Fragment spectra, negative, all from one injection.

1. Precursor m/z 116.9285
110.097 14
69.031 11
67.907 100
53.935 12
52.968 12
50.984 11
Reads as inorganic or metal-containing ion. A better scan would help confirm this. Retention time: 11.4 min. CE 30.

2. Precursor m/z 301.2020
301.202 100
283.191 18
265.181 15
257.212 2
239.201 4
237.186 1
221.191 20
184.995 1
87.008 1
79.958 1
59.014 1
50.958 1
[M-H]- of C16H30O5; a weak lead is xi-8-Hydroxyhexadecanedioic acid, O=C(O)CCCCCCCC(O)CCCCCCC(=O)O or something close to it. Class: Fatty Acyls. Retention time: 11.4 min. CE 30.
Annotated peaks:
  301.202 = precursor
  283.191 = C16H27O4- (loss of H2O)
  265.181 = C16H25O3- (loss of 2 H2O)
  257.212 = C15H29O3- (loss of CO2)
  239.201 = C15H27O2- (loss of CH2O3)
  237.186 = C15H25O2- (loss of CH2O2 + H2O)
  221.191 = C15H25O- (loss of CH4O4)
  59.014 = C2H3O2-
Candidates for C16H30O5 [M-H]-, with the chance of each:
  xi-8-Hydroxyhexadecanedioic acid, O=C(O)CCCCCCCC(O)CCCCCCC(=O)O 0.34
  xi-7-Hydroxyhexadecanedioic acid, O=C(O)CCCCCCCCC(O)CCCCCC(=O)O 0.08
  5-hydroxyhexadecanedioic acid, O=C(O)CCCCCCCCCCC(O)CCCC(=O)O 0.05
  other 0.53

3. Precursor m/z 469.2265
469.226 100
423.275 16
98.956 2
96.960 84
Likely formula C24H38O7S ([M-H]-, ion C24H37O7S-). Retention time: 11.4 min. CE 30.
Annotated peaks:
  469.226 = precursor
  96.960 = HO4S-

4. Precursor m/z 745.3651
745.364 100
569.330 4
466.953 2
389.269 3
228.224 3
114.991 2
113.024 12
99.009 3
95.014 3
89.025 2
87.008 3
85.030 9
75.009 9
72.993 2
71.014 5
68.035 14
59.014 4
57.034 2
No formula scored well. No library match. Retention time: 11.4 min. CE 30.

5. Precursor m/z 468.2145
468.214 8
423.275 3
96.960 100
Likely formula C24H36O7S ([M-H]-, ion C24H35O7S-). Class: Steroids and steroid derivatives. What was isolated is the M+1 isotope of that ion. Retention time: 11.4 min. CE 30.

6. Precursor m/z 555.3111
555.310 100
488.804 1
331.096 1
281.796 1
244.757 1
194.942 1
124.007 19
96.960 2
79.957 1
[M-H]- of C28H48N2O7S; a weak lead is CC(CCC(=O)NCC(=O)NCCS(=O)(=O)O)C1CCC2C3CCC4CC(O)CCC4(C)C3CC(O)C12C or something close to it. Retention time: 11.5 min. CE 30.
Annotated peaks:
  555.310 = precursor
  331.096 = C13H19N2O6S-
  124.007 = C2H6NO3S-
  96.960 = HO4S-
Candidates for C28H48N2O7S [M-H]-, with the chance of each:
  CC(CCC(=O)NCC(=O)NCCS(=O)(=O)O)C1CCC2C3CCC4CC(O)CCC4(C)C3CC(O)C12C 0.44
  other 0.56

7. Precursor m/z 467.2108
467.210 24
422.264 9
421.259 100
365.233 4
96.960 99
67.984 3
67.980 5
Best ion formula, uncertain: C24H35O7S-. A better scan would help confirm this. The spectrum may be mixed. Retention time: 11.5 min. CE 30.

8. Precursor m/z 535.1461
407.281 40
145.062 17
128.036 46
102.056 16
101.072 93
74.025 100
Best ion formula, uncertain: C25H27O13-. A better scan would help confirm this. Retention time: 11.5 min. CE 30.

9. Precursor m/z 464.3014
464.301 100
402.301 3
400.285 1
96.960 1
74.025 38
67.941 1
[M-H]- of C26H43NO6; probably glycocholic acid, CC(CCC(=O)NCC(=O)O)C1CCC2C3C(O)CC4CC(O)CCC4(C)C3CC(O)C12C or a near isomer. Retention time: 11.5 min. CE 30.
Annotated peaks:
  464.301 = precursor
  402.301 = C25H40NO3- (loss of CH2O3)
  74.025 = C2H4NO2-
Candidates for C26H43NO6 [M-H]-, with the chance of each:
  glycohyocholic acid, CC(CCC(=O)NCC(=O)O)C1CCC2C3C(O)C(O)C4CC(O)CCC4(C)C3CCC12C 0.16
  glycocholic acid, CC(CCC(=O)NCC(=O)O)C1CCC2C3C(O)CC4CC(O)CCC4(C)C3CC(O)C12C 0.15
  CC(CCC(=O)NCC(=O)O)C1CCC2C3(O)CCC4CC(O)CCC4(C)C3CC(O)C12C 0.03
  other 0.66

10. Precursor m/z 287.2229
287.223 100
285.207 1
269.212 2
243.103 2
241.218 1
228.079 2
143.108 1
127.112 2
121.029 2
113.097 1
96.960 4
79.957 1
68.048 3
Best ion formula, uncertain: C16H31O4-. Retention time: 11.6 min. CE 30.

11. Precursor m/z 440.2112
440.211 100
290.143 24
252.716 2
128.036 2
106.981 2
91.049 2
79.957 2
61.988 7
Candidate ion formulas, none certain: C22H34NO6S- (score 0.82, explains 81%). Assuming C22H34NO6S-: assigned ions: 290.143 C13H24NO4S-, 128.036 C5H6NO3-, 106.981 C2H3O3S-. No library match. Retention time: 11.6 min. CE 30.

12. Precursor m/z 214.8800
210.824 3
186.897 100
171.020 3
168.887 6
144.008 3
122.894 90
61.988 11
Reads as inorganic or metal-containing ion. Retention time: 11.6 min. CE 30.

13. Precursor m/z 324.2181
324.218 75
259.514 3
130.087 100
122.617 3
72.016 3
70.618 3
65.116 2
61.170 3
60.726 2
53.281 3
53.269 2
Best ion formula, uncertain: C18H30NO4-. A better scan would help confirm this. Retention time: 11.6 min. CE 30.
Annotated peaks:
  324.218 = precursor
  130.087 = C6H12NO2-
Candidates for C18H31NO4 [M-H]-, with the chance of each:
  N-<9,10-dihydrojasmonoyl>-(S)-isoleucine, CCCCCC1C(=O)CCC1CC(=O)NC(C(=O)O)C(C)CC 0.06
  N-[[3-Hydroxy-2-(2-pentenyl)cyclopentyl]acetyl]isoleucine, CCC=CCC1C(O)CCC1CC(=O)NC(C(=O)O)C(C)CC 0.04
  other 0.90

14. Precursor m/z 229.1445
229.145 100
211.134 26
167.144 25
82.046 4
Likely formula C12H22O4 ([M-H]-, ion C12H21O4-). Retention time: 11.6 min. CE 30.
Annotated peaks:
  229.145 = precursor
  211.134 = C12H19O3- (loss of H2O)
  167.144 = C11H19O- (loss of CH2O3)
Candidates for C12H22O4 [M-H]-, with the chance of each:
  Dodecanedioic acid, O=C(O)CCCCCCCCCCC(=O)O 0.30
  O=C(O)CCCCCCCCCC(=O)CO (in silico) 0.03
  other 0.67

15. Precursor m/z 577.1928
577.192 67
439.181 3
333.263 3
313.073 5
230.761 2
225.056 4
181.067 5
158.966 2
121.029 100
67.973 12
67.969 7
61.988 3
Best ion formula, uncertain: C28H33O13-. Retention time: 11.6 min. CE 30.
Annotated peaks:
  577.192 = precursor
  181.067 = C13H9O-
  121.029 = C7H5O2-

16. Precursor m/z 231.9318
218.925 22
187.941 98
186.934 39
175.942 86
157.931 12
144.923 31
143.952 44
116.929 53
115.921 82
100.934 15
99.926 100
Reads as inorganic or metal-containing ion. Retention time: 11.7 min. CE 30.

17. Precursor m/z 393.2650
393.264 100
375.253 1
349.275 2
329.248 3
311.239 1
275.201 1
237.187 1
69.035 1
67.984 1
[M-H]- of C23H38O5; probably Norcholic acid, CC(CC(=O)O)C1CCC2C3C(O)CC4CC(O)CCC4(C)C3CC(O)C12C or a near isomer. Class: Steroids and steroid derivatives. Retention time: 11.7 min. CE 30.
Annotated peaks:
  393.264 = precursor
  375.253 = C23H35O4- (loss of H2O)
  349.275 = C22H37O3- (loss of CO2)
  329.248 = C22H33O2- (loss of CH2O2 + H2O)
  311.239 = C22H31O- (loss of CH6O4)
  275.201 = C18H27O2-
  237.187 = C15H25O2-
  69.035 = C4H5O-
Candidates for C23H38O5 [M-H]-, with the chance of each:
  Norcholic acid, CC(CC(=O)O)C1CCC2C3C(O)CC4CC(O)CCC4(C)C3CC(O)C12C 0.13
  CC(CCC(=O)O)C1CCC2C3C(O)CC4CC(O)CCC4C3CC(O)C12C 0.08
  CC(CCC(=O)O)C1CCC2C1C(O)CC1C2C(O)CC2CC(O)CCC21C 0.08
  Noravicholic acid, CC(CC(=O)O)C1C(O)CC2C3C(O)CC4CC(O)CCC4(C)C3CCC21C 0.07
  CC12CCC(O)CC1CC(O)C1C2CC(O)C2(C)C(CCCC(=O)O)CCC12 0.05
  other 0.59

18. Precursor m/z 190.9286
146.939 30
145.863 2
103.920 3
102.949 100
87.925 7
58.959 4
Reads as inorganic or metal-containing ion. Retention time: 11.7 min. CE 30.

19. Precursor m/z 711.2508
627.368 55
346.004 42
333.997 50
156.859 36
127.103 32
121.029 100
Best ion formula, uncertain: C33H43O17-. A better scan would help confirm this. Retention time: 11.7 min. CE 30.

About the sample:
Instrument: Thermo Scientific Q Exactive Plus
